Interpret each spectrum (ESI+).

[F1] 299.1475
81.0345,0.022 | 87.0454,0.087 | 89.0602,0.571 "C4H9O2+" | 97.0656,0.021 | 99.0452,0.028 | 107.0867,0.022 |
109.0660,0.027 | 111.0820,0.022 | 114.0931,0.121 | 133.0859,0.349 "C6H13O3+" | 161.0985,0.020 | 167.0720,0.020 |
177.1122,0.117 "C8H17O4+" | 194.0577,0.091 | 195.1235,0.021 | 197.0836,0.057 | 198.1519,0.054 | 209.0826,0.045 |
229.1564,0.022 | 241.1086,0.077 | 251.1280,0.027 | 253.1300,0.021 | 263.0944,0.029 | 268.0731,0.021 |
281.1104,0.020 | 281.1419,0.072 | 283.1746,0.281 | 299.1464,1.000 "C13H24NaO6+ precursor"
Best ion formula, uncertain: C13H24NaO6+. A better scan would help confirm this. tR 1.1 min.

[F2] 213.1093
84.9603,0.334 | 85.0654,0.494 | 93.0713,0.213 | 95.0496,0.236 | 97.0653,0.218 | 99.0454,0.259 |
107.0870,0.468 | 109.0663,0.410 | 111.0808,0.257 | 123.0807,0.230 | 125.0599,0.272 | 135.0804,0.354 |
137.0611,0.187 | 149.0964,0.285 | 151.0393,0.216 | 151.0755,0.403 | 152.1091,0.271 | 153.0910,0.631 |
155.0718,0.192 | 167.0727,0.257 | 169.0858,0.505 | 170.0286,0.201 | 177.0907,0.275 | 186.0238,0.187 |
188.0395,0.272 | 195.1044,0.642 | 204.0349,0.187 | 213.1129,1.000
Low-mass fragments fit 85.0654 C5H9O+. No formula scored well. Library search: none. tR 1.1 min.

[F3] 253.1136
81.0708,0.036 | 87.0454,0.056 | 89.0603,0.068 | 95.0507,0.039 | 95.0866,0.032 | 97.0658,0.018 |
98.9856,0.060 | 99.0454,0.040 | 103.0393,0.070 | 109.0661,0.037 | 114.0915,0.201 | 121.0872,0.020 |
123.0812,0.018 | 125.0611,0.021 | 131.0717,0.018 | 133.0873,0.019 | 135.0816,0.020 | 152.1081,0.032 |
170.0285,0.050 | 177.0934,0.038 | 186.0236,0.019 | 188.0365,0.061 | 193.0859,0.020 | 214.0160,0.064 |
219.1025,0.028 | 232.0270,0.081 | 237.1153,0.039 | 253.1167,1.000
Low-mass fragments fit 114.0915 C6H12NO+. No formula scored well. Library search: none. tR 1.1 min.

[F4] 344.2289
87.0448,0.245 "C4H7O2+" | 89.0602,1.000 "C4H9O2+ (*CCOCCO)" | 97.0406,0.040 | 102.0926,0.074 | 105.0349,0.137 | 114.0929,0.161 |
123.0443,0.302 "C7H7O2+" | 133.0860,0.800 "C6H13O3+ (*CCOCCOCCO)" | 147.0452,0.049 "C9H7O2+" | 149.0975,0.037 | 163.0412,0.123 | 163.0772,0.130 |
164.0801,0.047 | 165.0568,0.198 | 175.0986,0.052 | 177.0563,0.038 | 177.1146,0.163 "C11H15NO+•" | 181.0521,0.183 |
182.0552,0.074 | 185.0823,0.056 | 193.0525,0.407 | 232.9313,0.052 | 241.0774,0.045 | 263.1492,0.039 |
268.0735,0.047 | 284.3236,0.037 | 327.2002,0.441 "C14H31O8+ (loss of NH3)" | 328.2098,0.057
Likely heptaethylene glycol, OCCOCCOCCOCCOCCOCCOCCO (C14H30O8, [M+NH4]+). tR 1.1 min.
Candidates for C14H30O8 [M+NH4]+, with the chance of each: heptaethylene glycol, OCCOCCOCCOCCOCCOCCOCCO: 77% | other: 23%

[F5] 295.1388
86.0978,0.035 | 95.0504,0.012 | 97.0297,0.012 | 99.0454,0.010 | 107.0504,0.012 | 109.0658,0.010 |
114.0917,0.069 "C6H12NO+" | 136.0765,0.010 | 139.0527,0.009 | 164.0463,0.010 | 164.0943,0.017 | 165.0921,0.011 |
177.0885,0.108 "C9H14NaO2+" | 181.0860,0.018 | 183.0996,0.074 "C8H16NaO3+" | 189.0924,0.010 | 204.1433,0.010 | 234.1234,0.012 |
235.1057,0.355 "C10H16N2NaO3+ (loss of CH4N2O)" | 236.1109,0.019 | 237.1242,0.015 | 244.8881,0.018 | 252.1320,0.076 "C10H19N3NaO3+ (loss of HNCO)" | 253.1373,0.012 |
257.0373,0.016 | 277.1231,0.013 | 278.1164,0.019 | 295.1383,1.000 "C11H20N4NaO4+ precursor"
Best ion formula, uncertain: C11H20N4NaO4+. tR 1.1 min.

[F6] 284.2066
89.0602,0.625 "C4H9O2+" | 90.0645,0.025 | 133.0860,0.538 "C6H13O3+" | 134.0896,0.046 | 151.0965,0.056 "C6H15O4+" | 177.1118,0.095 |
195.1222,0.041 "C8H19O5+ (loss of C4H11NO)" | 199.0669,0.034 | 217.0746,0.051 | 239.1149,0.031 | 239.1486,1.000 "C10H23O6+ (loss of C2H7N)" | 240.1522,0.141 |
245.0732,0.058 | 253.0888,0.034
Tentatively 3,6,9,12,15-Pentaoxaheptadecan-1-ol, CCOCCOCCOCCOCCOCCO (C12H26O6, [M+NH4]+). Likely class: Organooxygen compounds. tR 1.0 min.
Candidates for C12H26O6 [M+NH4]+, with the chance of each: 3,6,9,12,15-Pentaoxaheptadecan-1-ol, CCOCCOCCOCCOCCOCCO: 54% | other: 46%

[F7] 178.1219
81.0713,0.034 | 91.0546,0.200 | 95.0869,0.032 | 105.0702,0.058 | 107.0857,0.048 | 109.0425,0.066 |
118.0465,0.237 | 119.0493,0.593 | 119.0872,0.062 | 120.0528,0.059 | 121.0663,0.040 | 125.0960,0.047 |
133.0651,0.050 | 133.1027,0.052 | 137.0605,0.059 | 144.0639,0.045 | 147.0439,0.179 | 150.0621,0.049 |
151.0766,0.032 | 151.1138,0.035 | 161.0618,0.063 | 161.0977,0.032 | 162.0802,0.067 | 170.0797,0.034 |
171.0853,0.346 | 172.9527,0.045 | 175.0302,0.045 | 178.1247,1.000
Losses from the precursor: C3H9N to 119.0493. Low-mass fragments fit 125.0960 C8H13O+, 107.0857 C8H11+, 105.0702 C8H9+, 91.0546 C7H7+. Possible markers: 91.0546 (benzyl or tropylium). No formula scored well. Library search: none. tR 1.1 min.

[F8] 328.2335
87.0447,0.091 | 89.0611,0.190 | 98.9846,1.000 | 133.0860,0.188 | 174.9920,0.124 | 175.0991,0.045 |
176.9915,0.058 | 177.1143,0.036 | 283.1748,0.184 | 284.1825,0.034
Best ion formula, uncertain: C14H34NO7+. A better scan would help confirm this. Much of the strong signal is not assigned to this ion. tR 1.2 min.

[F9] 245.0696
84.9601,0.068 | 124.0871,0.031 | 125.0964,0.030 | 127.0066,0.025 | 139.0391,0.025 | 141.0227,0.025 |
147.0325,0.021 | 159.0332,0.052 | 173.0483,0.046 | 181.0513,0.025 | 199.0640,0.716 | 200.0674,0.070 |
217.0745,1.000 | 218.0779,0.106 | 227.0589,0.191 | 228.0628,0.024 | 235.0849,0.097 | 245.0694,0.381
Likely metal adduct ion. tR 1.0 min.

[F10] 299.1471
87.0454,0.066 | 89.0603,0.538 "C4H9O2+" | 95.0505,0.017 | 99.0456,0.024 | 107.0865,0.018 | 109.0663,0.018 |
114.0927,0.076 | 123.0435,0.017 | 133.0861,0.296 "C6H13O3+" | 177.1124,0.099 "C8H17O4+" | 181.0512,0.025 | 187.0306,0.061 |
194.0594,0.055 | 197.0823,0.029 | 198.1515,0.065 | 205.0403,0.019 | 216.0562,0.018 | 221.0357,0.019 |
221.0823,0.018 | 239.1524,0.024 | 241.1042,0.117 "C10H18NaO5+ (loss of C3H6O)" | 251.1285,0.018 | 263.0935,0.019 | 281.1118,0.020 |
281.1420,0.079 | 283.1748,0.255 | 284.1822,0.018 | 299.1463,1.000 "C13H24NaO6+ precursor"
Best ion formula, uncertain: C13H24NaO6+. A better scan would help confirm this. tR 1.0 min.

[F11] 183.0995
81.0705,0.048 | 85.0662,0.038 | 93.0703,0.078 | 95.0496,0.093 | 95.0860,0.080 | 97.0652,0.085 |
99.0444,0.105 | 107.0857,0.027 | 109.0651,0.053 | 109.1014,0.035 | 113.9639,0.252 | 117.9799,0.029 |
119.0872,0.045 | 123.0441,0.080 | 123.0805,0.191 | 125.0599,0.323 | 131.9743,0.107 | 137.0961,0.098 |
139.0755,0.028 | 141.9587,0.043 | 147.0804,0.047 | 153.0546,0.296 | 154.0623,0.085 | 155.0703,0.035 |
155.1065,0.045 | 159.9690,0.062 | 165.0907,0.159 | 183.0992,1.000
Low-mass fragments fit 155.1065 C9H15O2+, 125.0599 C7H9O2+, 123.0441 C7H7O2+, 109.0651 C7H9O+. No formula scored well. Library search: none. tR 1.1 min.

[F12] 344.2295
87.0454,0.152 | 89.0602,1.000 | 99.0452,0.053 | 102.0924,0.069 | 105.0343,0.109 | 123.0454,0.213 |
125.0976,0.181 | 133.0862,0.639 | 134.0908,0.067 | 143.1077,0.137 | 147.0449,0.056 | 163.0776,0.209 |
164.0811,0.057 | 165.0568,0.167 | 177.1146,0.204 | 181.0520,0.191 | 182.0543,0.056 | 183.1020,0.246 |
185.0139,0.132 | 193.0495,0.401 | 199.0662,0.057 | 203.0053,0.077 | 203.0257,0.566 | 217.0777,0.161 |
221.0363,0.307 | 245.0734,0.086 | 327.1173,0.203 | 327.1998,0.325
Best ion formula, uncertain: C14H34NO8+. A better scan would help confirm this. tR 1.0 min.

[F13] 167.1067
79.0548,0.158 "C6H7+ (loss of C4H8O2)" | 81.0705,0.247 "C6H9+ (loss of C4H6O2)" | 84.9602,1.000 | 85.0654,0.239 "C5H9O+ (loss of C5H6O)" | 93.0704,0.203 "C7H9+ (loss of C3H6O2)" | 95.0496,0.126 "C6H7O+ (loss of C4H8O)" |
95.0860,0.224 "C7H11+ (loss of C3H4O2)" | 97.0652,0.181 "C6H9O+ (loss of C4H6O)" | 102.9706,0.215 | 105.0703,0.192 "C8H9+ (loss of C2H6O2)" | 107.0858,0.398 "C8H11+ (loss of C2H4O2)" | 109.0289,0.169 "C6H5O2+ (loss of C4H10)" |
109.0651,0.762 "C7H9O+ (loss of C3H6O)" | 111.0444,0.199 "C6H7O2+ (loss of C4H8)" | 116.9663,0.251 | 121.0652,0.214 "C8H9O+ (loss of C2H6O)" | 121.1028,0.169 | 123.0806,0.432 |
125.0598,0.342 "C7H9O2+ (loss of C3H6)" | 125.0962,0.174 "C8H13O+ (loss of C2H2O)" | 133.0665,0.184 | 139.9821,0.165 | 141.0546,0.353 | 142.9818,0.184 |
149.0596,0.259 | 149.0961,0.199 "C10H13O+ (loss of H2O)" | 151.0753,0.233 "C9H11O2+ (loss of CH4)" | 167.1089,0.283
C10H15O2+; most likely C10H14O2 as [M+H]+. No structure assigned. tR 1.1 min.

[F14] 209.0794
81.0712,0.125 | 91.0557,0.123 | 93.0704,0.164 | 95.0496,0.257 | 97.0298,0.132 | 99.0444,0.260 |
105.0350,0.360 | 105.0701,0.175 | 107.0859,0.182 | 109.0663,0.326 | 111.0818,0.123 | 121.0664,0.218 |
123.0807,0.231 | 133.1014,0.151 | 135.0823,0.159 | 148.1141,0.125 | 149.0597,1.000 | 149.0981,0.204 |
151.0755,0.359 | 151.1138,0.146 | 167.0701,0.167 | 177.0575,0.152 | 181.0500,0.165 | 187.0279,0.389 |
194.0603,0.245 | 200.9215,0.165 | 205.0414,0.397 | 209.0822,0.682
Losses from the precursor: C2H2O to 167.0701, C2H4O2 to 149.0597. Low-mass fragments fit 133.1014 C10H13+, 107.0859 C8H11+, 105.0701 C8H9+, 99.0444 C5H7O2+, 95.0496 C6H7O+, 93.0704 C7H9+. No formula scored well. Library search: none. tR 1.1 min.

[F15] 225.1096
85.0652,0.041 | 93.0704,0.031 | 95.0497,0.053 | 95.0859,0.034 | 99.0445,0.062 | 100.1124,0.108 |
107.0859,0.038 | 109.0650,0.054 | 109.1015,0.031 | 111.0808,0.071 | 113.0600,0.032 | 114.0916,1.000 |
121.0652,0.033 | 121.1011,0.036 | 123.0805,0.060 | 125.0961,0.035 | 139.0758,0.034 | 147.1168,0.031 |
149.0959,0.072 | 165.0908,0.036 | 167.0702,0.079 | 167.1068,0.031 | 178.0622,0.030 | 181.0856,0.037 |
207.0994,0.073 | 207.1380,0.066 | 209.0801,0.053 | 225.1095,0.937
Best ion formula, uncertain: C10H18NaO4+. Much of the strong signal is not assigned to this ion. tR 1.2 min.

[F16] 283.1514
87.0453,0.010 | 89.0602,0.277 "C4H9O2+" | 93.0710,0.016 | 95.0503,0.025 | 99.0454,0.031 | 101.0608,0.010 |
107.0865,0.010 | 109.0657,0.011 | 111.0813,0.010 | 114.0926,0.015 | 121.0295,0.013 | 121.0660,0.011 |
123.0821,0.014 | 133.0860,0.190 "C6H13O3+" | 177.0932,0.010 | 177.1145,0.043 | 205.1244,0.010 | 215.0612,0.012 |
225.0926,0.016 | 225.1133,0.061 | 239.0612,0.023 | 239.1487,0.219 | 247.1352,0.011 | 253.0889,0.039 |
257.0736,0.031 | 265.1454,0.035 | 267.1266,0.011 | 283.1506,1.000 "C13H24NaO5+ precursor"
Best ion formula, uncertain: C13H24NaO5+. A better scan would help confirm this. tR 1.1 min.

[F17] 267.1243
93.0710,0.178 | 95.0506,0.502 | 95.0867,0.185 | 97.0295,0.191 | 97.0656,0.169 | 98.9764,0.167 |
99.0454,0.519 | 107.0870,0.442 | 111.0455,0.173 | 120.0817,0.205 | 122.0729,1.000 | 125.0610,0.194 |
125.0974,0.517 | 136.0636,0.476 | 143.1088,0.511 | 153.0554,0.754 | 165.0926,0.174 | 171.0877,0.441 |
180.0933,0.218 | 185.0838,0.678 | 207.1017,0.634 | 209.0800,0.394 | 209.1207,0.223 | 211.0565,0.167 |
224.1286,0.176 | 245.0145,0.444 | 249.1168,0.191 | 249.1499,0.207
Low-mass fragments fit 153.0554 C8H9O3+. No formula scored well. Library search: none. tR 1.0 min.

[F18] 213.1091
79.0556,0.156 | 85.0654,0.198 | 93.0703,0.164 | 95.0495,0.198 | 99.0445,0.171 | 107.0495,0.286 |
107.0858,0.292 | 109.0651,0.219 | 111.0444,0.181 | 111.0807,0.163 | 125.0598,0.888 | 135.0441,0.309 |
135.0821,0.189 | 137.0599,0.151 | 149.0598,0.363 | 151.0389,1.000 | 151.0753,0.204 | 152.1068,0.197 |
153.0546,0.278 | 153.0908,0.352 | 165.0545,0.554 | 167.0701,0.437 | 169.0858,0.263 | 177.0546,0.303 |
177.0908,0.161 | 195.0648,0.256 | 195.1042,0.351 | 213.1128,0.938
Low-mass fragments fit 153.0546 C8H9O3+, 85.0654 C5H9O+. No formula scored well. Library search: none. tR 1.0 min.

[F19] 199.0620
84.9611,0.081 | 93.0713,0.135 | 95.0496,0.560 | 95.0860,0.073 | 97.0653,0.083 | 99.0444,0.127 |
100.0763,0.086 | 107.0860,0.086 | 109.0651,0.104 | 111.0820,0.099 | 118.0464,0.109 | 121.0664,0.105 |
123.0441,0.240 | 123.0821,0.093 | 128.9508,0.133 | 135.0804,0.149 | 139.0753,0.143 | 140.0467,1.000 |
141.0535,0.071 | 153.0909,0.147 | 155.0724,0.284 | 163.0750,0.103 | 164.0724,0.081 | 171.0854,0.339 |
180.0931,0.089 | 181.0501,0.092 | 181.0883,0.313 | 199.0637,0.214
Losses from the precursor: CO2 to 155.0724. Low-mass fragments fit 135.0804 C9H11O+, 123.0441 C7H7O2+, 109.0651 C7H9O+, 107.0860 C8H11+, 99.0444 C5H7O2+, 97.0653 C6H9O+, 95.0860 C7H11+, 95.0496 C6H7O+. No formula scored well. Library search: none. tR 1.0 min.

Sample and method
Listed for the study as a whole: Homo sapiens, environmental samples
Instrument: Orbitrap (Q-Exactive)
Study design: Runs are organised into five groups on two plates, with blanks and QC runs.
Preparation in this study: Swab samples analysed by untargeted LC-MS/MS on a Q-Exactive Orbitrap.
This injection: material: swab
